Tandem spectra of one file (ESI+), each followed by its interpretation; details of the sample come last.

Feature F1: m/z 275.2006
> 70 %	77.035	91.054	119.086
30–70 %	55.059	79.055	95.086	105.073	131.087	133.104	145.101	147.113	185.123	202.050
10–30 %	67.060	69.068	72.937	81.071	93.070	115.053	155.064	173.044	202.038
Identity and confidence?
By mass alone: 131.087 C10H11+, 119.086 C9H11+, 95.086 C7H11+, 93.070 C7H9+, 81.071 C6H9+, 79.055 C6H7+. Retention 19.4 min.

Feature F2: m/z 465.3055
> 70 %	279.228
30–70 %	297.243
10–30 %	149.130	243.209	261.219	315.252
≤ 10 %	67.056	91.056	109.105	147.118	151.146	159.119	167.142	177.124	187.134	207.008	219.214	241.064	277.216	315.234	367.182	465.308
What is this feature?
Peaks explained: 315.252 C18H35O4+, 315.234 C21H31O2+, 297.243 C18H33O3+, 187.134 C10H19O3+, 147.118 C11H15+. Likely formula C23H44O9 ([M+H]+, ion C23H45O9+). Retention 19.4 min.

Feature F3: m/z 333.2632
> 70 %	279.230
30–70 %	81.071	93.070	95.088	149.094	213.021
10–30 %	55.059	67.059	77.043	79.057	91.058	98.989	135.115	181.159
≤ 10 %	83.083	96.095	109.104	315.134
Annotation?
Main product ions: 181.159 C12H21O+, 93.070 C7H9+, 81.071 C6H9+. Likely formula C18H36O5 ([M+H]+, ion C18H37O5+). Retention 19.4 min.

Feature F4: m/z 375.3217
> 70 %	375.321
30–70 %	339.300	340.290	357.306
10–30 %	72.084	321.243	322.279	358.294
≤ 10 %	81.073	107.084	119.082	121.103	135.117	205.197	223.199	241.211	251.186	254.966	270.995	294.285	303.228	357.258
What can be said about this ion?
By mass alone: 135.117 C10H15+. Retention 19.4 min.

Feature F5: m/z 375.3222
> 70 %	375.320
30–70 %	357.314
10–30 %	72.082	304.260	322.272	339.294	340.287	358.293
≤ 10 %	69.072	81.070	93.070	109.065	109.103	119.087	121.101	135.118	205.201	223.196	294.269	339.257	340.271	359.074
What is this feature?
Fragments: 357.314 C20H41N2O3+, 340.287 C20H38NO3+, 81.070 C6H9+, 72.082 C4H10N+. Ion formula probably C20H43N2O4+. Retention 19.4 min.

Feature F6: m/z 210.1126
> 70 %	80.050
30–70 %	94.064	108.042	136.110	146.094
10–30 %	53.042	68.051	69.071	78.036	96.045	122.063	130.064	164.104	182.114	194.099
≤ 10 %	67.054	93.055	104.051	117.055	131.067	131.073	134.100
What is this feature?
Ion formula probably C11H16NO3+. This scan alone may not settle the call. Retention 19.4 min.

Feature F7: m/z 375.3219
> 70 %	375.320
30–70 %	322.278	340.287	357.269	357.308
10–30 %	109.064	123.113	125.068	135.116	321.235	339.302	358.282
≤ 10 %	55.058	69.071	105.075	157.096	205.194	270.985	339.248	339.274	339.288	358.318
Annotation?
Precursor loses H2O + NH3 to 340.287, 2 H2O to 339.302. By mass alone: 69.071 C5H9+. Retention 19.4 min.

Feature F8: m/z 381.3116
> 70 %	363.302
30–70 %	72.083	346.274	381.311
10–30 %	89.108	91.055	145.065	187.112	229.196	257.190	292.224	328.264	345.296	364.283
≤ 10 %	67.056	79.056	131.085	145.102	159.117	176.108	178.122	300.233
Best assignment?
Ion formula probably C22H41N2O3+. (p = 0.85). Retention 19.4 min.

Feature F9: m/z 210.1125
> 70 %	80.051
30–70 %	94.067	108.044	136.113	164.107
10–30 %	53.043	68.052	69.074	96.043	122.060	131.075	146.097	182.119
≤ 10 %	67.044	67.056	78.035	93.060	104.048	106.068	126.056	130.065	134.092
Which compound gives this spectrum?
Ion formula probably C11H16NO3+. This spectrum alone may not be enough to confirm it. Retention 19.5 min.

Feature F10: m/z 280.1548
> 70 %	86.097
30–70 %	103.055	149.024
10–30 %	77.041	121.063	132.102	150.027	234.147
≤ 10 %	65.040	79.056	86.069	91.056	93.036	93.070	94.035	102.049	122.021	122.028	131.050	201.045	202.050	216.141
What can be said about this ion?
Fragment formulas: 103.055 C8H7+, 86.097 C5H12N+. Ion formula probably C15H22NO4+. (p = 0.83). Retention 19.5 min.

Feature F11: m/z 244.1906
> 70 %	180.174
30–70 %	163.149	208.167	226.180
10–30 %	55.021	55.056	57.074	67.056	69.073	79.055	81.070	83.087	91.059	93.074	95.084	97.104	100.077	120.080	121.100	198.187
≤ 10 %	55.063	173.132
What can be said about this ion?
The ion is C13H26NO3+. This ion alone may not settle the call. Retention 19.5 min.

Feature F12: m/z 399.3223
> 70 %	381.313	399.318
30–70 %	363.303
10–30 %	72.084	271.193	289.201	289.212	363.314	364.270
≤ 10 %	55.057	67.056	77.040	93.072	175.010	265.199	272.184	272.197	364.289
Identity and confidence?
Ion formula probably C22H43N2O4+. This ion alone may not settle the call. (p = 0.67). Retention 19.5 min.

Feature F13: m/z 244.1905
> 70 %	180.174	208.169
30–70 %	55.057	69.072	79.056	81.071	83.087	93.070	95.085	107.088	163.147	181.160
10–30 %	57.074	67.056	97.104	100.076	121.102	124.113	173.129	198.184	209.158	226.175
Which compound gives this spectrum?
The ion is C13H26NO3+. This ion alone may not settle the call. Retention 19.5 min.

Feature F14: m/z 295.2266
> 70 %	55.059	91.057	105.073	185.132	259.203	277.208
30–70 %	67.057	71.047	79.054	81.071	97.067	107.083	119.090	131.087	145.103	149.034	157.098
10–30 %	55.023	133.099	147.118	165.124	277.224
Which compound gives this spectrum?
Fragment formulas: 147.118 C11H15+, 145.103 C11H13+, 131.087 C10H11+, 79.054 C6H7+. The ion is C18H31O3+. Much of the strong signal is not assigned to this ion. Retention 19.5 min.

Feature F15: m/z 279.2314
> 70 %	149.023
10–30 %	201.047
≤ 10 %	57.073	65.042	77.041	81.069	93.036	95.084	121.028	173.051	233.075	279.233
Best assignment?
Ion formula probably C18H31O2+. This spectrum alone may not be enough to confirm it. Much of the strong signal is not assigned to this ion. Retention 19.5 min.

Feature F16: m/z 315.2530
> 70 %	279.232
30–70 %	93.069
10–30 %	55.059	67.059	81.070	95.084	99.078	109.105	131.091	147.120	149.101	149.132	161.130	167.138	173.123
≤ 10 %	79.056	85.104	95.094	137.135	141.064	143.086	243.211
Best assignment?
Main product ions: 279.232 C18H31O2+, 243.211 C18H27+, 143.086 C11H11+, 93.069 C7H9+, 81.070 C6H9+. Likely formula C18H34O4 ([M+H]+, ion C18H35O4+). Retention 19.6 min.

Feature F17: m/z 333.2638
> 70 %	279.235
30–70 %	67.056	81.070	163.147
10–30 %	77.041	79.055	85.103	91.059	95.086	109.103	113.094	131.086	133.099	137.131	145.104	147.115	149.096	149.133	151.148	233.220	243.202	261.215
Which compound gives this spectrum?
Ion formula probably C18H37O5+. This ion alone may not settle the call. Retention 19.6 min.

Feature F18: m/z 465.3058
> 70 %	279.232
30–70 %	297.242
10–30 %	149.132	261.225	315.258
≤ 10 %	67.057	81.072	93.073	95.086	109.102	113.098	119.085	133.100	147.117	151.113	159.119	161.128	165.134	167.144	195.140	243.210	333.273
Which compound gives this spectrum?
Fragment formulas: 297.242 C18H33O3+, 195.140 C12H19O2+, 147.117 C11H15+. Likely formula C23H44O9 ([M+H]+, ion C23H45O9+). Much of the strong signal is not assigned to this ion. Retention 19.6 min.

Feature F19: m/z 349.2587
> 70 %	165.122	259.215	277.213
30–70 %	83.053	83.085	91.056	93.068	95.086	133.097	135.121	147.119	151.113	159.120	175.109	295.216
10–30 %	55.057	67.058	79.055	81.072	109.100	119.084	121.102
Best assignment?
Fragments: 151.113 C10H15O+, 95.086 C7H11+. Ion formula probably C18H37O6+. Retention 19.6 min.

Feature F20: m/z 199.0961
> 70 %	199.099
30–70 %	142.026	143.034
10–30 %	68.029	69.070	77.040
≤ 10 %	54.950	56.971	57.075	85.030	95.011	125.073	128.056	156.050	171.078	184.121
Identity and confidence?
Ranked ion formulas (unconfirmed): C10H15O4+ (score 0.16, explains 38%). Precursor loses C4H8 to 143.034. By mass alone: 69.070 C5H9+. Retention 19.7 min.

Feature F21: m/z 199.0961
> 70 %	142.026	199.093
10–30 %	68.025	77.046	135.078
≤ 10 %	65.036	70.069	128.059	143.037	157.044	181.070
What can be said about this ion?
Ranked ion formulas (unconfirmed): C10H15O4+ (score 0.33, explains 40%). Retention 19.7 min.

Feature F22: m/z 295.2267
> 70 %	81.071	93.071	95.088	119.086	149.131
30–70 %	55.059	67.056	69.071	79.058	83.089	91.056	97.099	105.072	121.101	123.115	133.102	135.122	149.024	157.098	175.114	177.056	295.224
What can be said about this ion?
Main product ions: 119.086 C9H11+, 81.071 C6H9+. The ion is C18H31O3+. Much of the strong signal is not assigned to this ion. Retention 19.7 min.

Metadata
Source given for the study: vinegar
Mass spectrometer: Agilent 5977B,  TripleTOF5600
Material: commercial vinegar
Dataset: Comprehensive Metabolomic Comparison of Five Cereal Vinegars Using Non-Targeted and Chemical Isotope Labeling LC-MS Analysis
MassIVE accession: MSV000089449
